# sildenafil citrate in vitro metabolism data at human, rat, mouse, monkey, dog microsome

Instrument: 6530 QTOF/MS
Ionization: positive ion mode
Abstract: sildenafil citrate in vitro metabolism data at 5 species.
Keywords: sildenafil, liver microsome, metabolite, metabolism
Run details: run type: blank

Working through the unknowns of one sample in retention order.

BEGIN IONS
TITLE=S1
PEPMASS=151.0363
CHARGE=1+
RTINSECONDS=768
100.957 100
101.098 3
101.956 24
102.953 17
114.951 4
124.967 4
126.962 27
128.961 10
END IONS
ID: Reads as inorganic or metal-containing ion. Estimated probability 0.80.

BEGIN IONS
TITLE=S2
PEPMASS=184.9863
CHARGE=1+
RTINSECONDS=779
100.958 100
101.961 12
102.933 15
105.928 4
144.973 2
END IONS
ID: Reads as inorganic or metal-containing ion. Estimated probability 0.80.

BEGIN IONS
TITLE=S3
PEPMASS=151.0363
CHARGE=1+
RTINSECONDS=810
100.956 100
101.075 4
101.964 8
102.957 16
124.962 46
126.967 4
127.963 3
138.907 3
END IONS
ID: Reads as inorganic or metal-containing ion. Estimated probability 0.80.

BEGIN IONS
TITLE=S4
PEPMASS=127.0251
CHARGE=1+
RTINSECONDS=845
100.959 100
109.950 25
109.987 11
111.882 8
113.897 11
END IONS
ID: Reads as inorganic or metal-containing ion. Estimated probability 0.65.

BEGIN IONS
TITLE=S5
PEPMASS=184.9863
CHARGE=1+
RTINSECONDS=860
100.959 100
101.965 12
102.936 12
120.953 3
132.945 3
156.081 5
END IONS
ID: Reads as inorganic or metal-containing ion. Estimated probability 0.80.

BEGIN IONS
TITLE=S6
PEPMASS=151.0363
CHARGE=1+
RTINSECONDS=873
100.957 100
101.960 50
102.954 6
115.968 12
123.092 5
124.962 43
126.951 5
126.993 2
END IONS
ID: Reads as inorganic or metal-containing ion. Estimated probability 0.80.

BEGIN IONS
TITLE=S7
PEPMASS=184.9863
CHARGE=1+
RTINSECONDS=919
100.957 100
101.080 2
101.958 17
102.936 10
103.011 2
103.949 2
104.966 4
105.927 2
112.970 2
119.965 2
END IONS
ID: Reads as inorganic or metal-containing ion. Estimated probability 0.80.

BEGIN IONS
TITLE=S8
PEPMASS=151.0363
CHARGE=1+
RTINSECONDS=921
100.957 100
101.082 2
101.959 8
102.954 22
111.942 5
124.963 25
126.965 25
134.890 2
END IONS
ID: Reads as inorganic or metal-containing ion. Estimated probability 0.80.

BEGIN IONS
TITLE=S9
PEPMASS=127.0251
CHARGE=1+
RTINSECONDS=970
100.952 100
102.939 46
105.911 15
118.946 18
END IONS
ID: Reads as inorganic or metal-containing ion. Estimated probability 0.65.

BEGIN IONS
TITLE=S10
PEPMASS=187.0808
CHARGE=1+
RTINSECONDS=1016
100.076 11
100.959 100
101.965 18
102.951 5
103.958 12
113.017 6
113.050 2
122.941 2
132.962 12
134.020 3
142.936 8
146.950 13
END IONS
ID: Reads as inorganic or metal-containing ion. Estimated probability 0.80.

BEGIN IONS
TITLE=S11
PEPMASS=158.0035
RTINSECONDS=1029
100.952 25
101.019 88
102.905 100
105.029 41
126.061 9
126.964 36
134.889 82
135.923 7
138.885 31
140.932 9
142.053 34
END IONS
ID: Reads as inorganic or metal-containing ion. Estimated probability 0.65.

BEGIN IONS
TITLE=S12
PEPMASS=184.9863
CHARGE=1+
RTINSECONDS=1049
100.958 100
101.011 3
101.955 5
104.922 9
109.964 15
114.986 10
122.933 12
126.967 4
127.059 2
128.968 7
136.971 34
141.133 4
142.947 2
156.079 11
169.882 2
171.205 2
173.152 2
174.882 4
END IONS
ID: Reads as inorganic or metal-containing ion. Estimated probability 0.65.

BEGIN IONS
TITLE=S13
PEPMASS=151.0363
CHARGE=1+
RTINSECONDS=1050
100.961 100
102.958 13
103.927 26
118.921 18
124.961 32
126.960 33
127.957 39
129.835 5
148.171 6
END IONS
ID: Reads as inorganic or metal-containing ion. Estimated probability 0.80.

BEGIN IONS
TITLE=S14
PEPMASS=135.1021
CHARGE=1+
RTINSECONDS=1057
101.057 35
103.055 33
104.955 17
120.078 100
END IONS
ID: Likely formula C6H14O3 ([M+H]+, ion C6H15O3+). Estimated probability 0.73.
Ranked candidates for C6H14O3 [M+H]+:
0.25 Diglyme, COCCOCCOC
0.03 2-(2-Ethoxyethoxy)ethanol, CCOCCOCCO
0.72 none of these

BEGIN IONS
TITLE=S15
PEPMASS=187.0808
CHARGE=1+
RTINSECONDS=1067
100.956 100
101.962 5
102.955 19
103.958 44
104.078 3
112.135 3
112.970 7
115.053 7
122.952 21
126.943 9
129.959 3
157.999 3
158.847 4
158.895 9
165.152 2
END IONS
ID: Reads as inorganic or metal-containing ion. Estimated probability 0.80.

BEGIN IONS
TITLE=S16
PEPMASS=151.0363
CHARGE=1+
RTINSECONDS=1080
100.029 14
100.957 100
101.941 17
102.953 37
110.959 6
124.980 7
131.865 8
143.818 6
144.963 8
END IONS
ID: Reads as inorganic or metal-containing ion. A better scan would help confirm this. Estimated probability 0.78.

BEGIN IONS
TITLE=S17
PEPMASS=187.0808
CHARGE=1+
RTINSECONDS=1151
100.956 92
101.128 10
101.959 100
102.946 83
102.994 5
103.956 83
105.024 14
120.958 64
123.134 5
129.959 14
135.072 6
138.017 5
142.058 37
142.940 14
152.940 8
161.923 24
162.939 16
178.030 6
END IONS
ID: Reads as inorganic or metal-containing ion. A better scan would help confirm this. Estimated probability 0.78.

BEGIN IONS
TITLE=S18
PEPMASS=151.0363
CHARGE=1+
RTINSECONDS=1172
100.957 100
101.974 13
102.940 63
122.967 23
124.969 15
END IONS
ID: Reads as inorganic or metal-containing ion. A better scan would help confirm this. Estimated probability 0.78.

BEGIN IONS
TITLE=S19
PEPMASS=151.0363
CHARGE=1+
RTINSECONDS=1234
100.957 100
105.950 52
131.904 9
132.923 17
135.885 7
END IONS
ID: Reads as inorganic or metal-containing ion. A better scan would help confirm this. Estimated probability 0.78.

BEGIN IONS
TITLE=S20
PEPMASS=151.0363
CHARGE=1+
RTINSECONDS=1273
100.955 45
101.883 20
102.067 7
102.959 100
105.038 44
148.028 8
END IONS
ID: Reads as inorganic or metal-containing ion. A better scan would help confirm this. Estimated probability 0.78.

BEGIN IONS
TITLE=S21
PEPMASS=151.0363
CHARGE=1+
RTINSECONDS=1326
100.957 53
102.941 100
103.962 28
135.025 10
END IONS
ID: Reads as inorganic or metal-containing ion. A better scan would help confirm this. Estimated probability 0.78.

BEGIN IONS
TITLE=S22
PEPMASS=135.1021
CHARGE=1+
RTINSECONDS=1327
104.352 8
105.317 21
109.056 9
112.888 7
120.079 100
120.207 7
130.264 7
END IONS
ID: Likely formula C6H14O3 ([M+H]+, ion C6H15O3+). Estimated probability 0.73.
Ranked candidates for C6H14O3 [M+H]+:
0.15 Diglyme, COCCOCCOC
0.85 none of these
